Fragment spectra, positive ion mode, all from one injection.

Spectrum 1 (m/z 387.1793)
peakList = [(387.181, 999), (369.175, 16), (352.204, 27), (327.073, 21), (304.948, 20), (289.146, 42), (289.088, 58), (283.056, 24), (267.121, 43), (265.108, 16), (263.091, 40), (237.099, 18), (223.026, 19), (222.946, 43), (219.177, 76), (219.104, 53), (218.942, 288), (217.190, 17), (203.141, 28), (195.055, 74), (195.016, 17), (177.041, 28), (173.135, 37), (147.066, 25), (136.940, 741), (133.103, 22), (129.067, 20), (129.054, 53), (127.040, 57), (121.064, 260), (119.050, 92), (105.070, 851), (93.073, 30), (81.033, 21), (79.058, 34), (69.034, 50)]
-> Main product ions: 129.054 C6H9O3+, 121.064 C8H9O+, 119.050 C8H7O+, 105.070 C8H9+. Ion C22H27O6+, likely [M+H]+ of C22H26O6; structure open. (p = 0.73). Retention 29 s.
Candidates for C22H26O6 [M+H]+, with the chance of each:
Cc1ccc(C2OC3COC(c4ccc(C)cc4)OC3C(C(O)CO)O2)cc1 (37%)
Cc1ccc(COC2OC3COC(c4ccc(C)cc4)OC3C(O)C2O)cc1 (9%)
Cc1ccc(C2OCC(C3OC(c4ccc(C)cc4)OC3C(O)CO)O2)cc1 (4%)
Cc1ccc(C2OCC(C(O)C(O)C3COC(c4ccc(C)cc4)O3)O2)cc1 (4%)
Cc1ccccc1C1OC2COC(c3ccccc3C)OC2C(C(O)CO)O1 (4%)
not listed (42%)

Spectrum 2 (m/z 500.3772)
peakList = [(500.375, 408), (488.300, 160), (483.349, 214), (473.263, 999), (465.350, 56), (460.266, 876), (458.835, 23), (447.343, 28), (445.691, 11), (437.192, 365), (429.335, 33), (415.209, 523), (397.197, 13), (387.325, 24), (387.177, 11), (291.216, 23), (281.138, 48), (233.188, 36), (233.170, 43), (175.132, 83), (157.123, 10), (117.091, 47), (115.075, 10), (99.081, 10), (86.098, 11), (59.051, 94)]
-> Peaks explained: 483.349 C24H51O9+, 175.132 C9H19O3+, 117.091 C6H13O2+. Best ion formula, uncertain: C24H54NO9+. Some main peaks are unassigned, so the spectrum may be mixed. Retention 35 s.

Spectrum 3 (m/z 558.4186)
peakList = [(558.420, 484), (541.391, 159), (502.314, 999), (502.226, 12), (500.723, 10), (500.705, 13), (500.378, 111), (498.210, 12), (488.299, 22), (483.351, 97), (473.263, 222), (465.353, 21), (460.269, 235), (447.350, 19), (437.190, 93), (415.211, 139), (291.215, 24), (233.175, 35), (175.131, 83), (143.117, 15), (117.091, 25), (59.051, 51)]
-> Fragment formulas: 541.391 C27H57O10+, 483.351 C24H51O9+. Best ion formula, uncertain: C27H60NO10+. Some main peaks are unassigned, so the spectrum may be mixed. Retention 35 s.

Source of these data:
Sample metadata: run type: pooled QC
Title: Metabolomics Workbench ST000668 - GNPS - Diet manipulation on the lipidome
